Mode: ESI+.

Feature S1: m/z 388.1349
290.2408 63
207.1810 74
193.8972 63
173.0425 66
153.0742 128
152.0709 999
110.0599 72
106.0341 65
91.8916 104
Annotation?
By mass alone: 152.0709 C8H10NO2+, 110.0599 C6H8NO+. No confident formula. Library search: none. tR 0.5 min.

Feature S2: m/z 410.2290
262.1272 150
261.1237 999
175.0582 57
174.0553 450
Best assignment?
Candidate ion formulas, none certain: C16H38NNaO7P+ (60% of fragment height). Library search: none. tR 1.4 min.

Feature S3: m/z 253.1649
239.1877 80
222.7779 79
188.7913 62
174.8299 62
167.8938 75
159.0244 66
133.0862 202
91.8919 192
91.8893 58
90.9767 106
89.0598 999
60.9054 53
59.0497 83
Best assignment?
Likely 2,5,8,11,14-Pentaoxahexadecan-16-ol, COCCOCCOCCOCCOCCO (C11H24O6, [M+H]+). Class: Organooxygen compounds. A better scan would help confirm this. tR 2.0 min.
Peaks: 133.0862 C6H13O3+ (C5H12O3 lost); 89.0598 C4H9O2+ (C7H16O4 lost); 59.0497 C3H7O+ (C8H18O5 lost)
Possible structures for C11H24O6 [M+H]+ (probability): 2,5,8,11,14-Pentaoxahexadecan-16-ol, COCCOCCOCCOCCOCCO: 86%; other: 14%

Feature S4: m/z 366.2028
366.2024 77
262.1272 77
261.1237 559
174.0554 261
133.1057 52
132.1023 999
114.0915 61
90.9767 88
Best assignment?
Candidate ion formulas, none certain: C18H28N3O5+ (68% of fragment height). The first would be C18H27N3O5 as [M+H]+. Assuming C18H28N3O5+: fragments: 261.1237 C14H17N2O3+, 174.0554 C10H8NO2+, 132.1023 C6H14NO2+, 114.0915 C6H12NO+. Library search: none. tR 2.1 min.

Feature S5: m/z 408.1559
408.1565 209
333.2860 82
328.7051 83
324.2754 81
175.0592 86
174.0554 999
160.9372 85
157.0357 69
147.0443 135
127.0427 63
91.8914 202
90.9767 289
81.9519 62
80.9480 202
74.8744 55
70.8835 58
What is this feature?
Candidate ion formulas, none certain: C22H22N3O5+ (30% of fragment height). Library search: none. tR 3.0 min.

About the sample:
Species: Homo sapiens
Mass spectrometer: Q Exactive
Sample metadata: material: serum
Data set: U19 T1000 Serum Untargeted Metabolomics
